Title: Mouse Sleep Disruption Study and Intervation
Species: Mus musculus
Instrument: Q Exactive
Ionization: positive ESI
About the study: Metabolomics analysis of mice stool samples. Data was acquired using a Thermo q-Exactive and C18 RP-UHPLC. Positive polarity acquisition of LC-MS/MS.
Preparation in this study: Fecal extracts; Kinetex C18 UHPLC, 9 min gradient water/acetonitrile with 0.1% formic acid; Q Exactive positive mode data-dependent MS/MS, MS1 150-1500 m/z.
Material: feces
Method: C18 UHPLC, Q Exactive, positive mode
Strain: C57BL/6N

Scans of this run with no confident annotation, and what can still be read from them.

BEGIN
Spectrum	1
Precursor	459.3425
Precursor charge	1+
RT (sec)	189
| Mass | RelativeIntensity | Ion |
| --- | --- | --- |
| 70.0655 | 225 | C4H8N+ |
| 72.0811 | 222 | C4H10N+ |
| 84.0808 | 802 | C5H10N+ |
| 86.0967 | 356 | C5H12N+ |
| 89.0599 | 222 |  |
| 103.0390 | 250 | C4H7O3+ |
| 128.0708 | 193 | C6H10NO2+ |
| 130.0863 | 410 | C6H12NO2+ |
| 173.1293 | 353 | C8H17N2O2+ |
| 255.2071 | 999 | C14H27N2O2+ |
| 256.2097 | 193 |  |
| 295.2263 | 674 | C18H31O3+ |
| 327.2284 | 689 | C17H31N2O4+ |
| 459.3440 | 545 | precursor |
END
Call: C24H47N2O6+; most likely C24H46N2O6 as [M+H]+. No structure assigned.

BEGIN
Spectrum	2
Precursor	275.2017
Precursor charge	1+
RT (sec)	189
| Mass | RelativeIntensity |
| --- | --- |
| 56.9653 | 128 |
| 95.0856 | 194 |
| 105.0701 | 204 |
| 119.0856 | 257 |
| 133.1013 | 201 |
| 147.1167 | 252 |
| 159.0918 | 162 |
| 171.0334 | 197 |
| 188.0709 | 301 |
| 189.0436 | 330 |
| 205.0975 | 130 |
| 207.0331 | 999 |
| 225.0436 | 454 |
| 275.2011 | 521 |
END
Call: Low-mass fragments fit 147.1167 C11H15+, 133.1013 C10H13+, 119.0856 C9H11+, 105.0701 C8H9+, 95.0856 C7H11+.

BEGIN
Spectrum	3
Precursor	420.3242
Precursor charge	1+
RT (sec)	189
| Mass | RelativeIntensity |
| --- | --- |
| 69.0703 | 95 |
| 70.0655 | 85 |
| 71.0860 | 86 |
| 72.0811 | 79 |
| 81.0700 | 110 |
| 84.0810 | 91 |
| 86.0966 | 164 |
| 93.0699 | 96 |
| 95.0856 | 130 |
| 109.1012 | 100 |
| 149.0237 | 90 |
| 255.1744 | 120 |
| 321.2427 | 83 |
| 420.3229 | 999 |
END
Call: Low-mass fragments fit 109.1012 C8H13+, 95.0856 C7H11+, 93.0699 C7H9+, 86.0966 C5H12N+, 84.0810 C5H10N+, 81.0700 C6H9+, 72.0811 C4H10N+, 71.0860 C5H11+, 70.0655 C4H8N+, 69.0703 C5H9+. Commonly read as 86.0966 (leucine or isoleucine immonium), 84.0810 (lysine or pipecolate immonium), 70.0655 (proline immonium), though other structures fit. Candidate ion formulas, none certain: C24H42N3O3+ 0.46; C22H47NO4P+ 0.11.

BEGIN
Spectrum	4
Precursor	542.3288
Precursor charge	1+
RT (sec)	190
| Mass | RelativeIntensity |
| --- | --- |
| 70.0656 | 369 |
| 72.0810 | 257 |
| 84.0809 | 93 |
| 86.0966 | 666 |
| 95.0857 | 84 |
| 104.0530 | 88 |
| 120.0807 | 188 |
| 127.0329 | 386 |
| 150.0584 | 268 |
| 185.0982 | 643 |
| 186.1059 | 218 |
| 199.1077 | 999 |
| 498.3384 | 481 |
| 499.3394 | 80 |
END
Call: Precursor loses CO2 to 498.3384. Low-mass fragments fit 120.0807 C8H10N+, 95.0857 C7H11+, 86.0966 C5H12N+, 84.0809 C5H10N+, 72.0810 C4H10N+, 70.0656 C4H8N+. Commonly read as 120.0807 (phenylalanine immonium), 86.0966 (leucine or isoleucine immonium), 70.0656 (proline immonium), though other structures fit.

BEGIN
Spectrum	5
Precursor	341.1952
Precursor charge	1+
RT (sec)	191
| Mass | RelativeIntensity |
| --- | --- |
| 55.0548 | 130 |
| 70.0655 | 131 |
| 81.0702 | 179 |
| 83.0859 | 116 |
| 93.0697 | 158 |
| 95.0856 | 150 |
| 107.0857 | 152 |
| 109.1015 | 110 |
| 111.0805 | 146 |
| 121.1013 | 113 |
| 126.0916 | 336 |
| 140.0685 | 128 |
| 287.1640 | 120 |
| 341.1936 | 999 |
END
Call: Precursor loses 3 H2O to 287.1640. Low-mass fragments fit 121.1013 C9H13+, 109.1015 C8H13+, 107.0857 C8H11+, 95.0856 C7H11+, 93.0697 C7H9+, 83.0859 C6H11+, 81.0702 C6H9+, 70.0655 C4H8N+, 55.0548 C4H7+. Commonly read as 70.0655 (proline immonium), though other structures fit.

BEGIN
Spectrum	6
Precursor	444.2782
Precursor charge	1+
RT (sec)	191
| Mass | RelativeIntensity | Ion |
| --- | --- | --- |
| 67.0547 | 227 | C5H7+ |
| 70.0656 | 218 | C4H8N+ |
| 81.0702 | 276 | C6H9+ |
| 84.0808 | 319 | C5H10N+ |
| 86.0966 | 484 | C5H12N+ |
| 93.0700 | 252 | C7H9+ |
| 102.0548 | 340 | C4H8NO2+ |
| 104.0531 | 603 | C4H10NS+ |
| 107.0858 | 235 | C8H11+ |
| 133.0320 | 478 | C5H9O2S+ |
| 150.0587 | 999 | C5H12NO2S+ |
| 177.0547 | 668 | C10H9O3+ |
| 178.0582 | 619 |  |
| 179.0603 | 336 |  |
END
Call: Best ion formula, uncertain: C23H42NO5S+.

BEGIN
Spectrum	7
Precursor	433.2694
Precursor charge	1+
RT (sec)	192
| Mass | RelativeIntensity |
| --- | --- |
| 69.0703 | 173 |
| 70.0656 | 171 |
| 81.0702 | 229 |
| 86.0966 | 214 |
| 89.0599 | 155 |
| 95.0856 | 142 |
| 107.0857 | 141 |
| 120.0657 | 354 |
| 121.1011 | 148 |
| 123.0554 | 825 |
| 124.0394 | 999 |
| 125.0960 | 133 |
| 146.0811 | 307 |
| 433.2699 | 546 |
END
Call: Candidate ion formulas, none certain: C24H37N2O5+ 0.74. If C24H37N2O5+: fragments: 146.0811 C6H12NO3+, 125.0960 C8H13O+, 124.0394 C6H6NO2+, 123.0554 C6H7N2O+, 121.1011 C9H13+, 120.0657 C4H10NO3+, 107.0857 C8H11+, 95.0856 C7H11+, 86.0966 C5H12N+, 81.0702 C6H9+, 70.0656 C4H8N+, 69.0703 C5H9+.

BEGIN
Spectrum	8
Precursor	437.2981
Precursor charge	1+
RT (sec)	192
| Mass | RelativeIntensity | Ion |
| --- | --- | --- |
| 70.0656 | 142 | C4H8N+ |
| 71.0859 | 110 | C5H11+ |
| 81.0701 | 91 | C6H9+ |
| 84.0808 | 110 | C5H10N+ |
| 86.0966 | 220 | C5H12N+ |
| 97.1014 | 113 | C7H13+ |
| 107.0857 | 96 | C8H11+ |
| 110.0714 | 94 |  |
| 120.0809 | 164 | C8H10N+ |
| 123.0554 | 999 | C6H7N2O+ |
| 124.0591 | 361 |  |
| 125.0962 | 124 | C8H13O+ |
| 149.0235 | 129 | C8H5O3+ |
| 437.3010 | 539 | precursor |
END
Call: Best ion formula, uncertain: C24H41N2O5+. This scan alone may not settle the call.
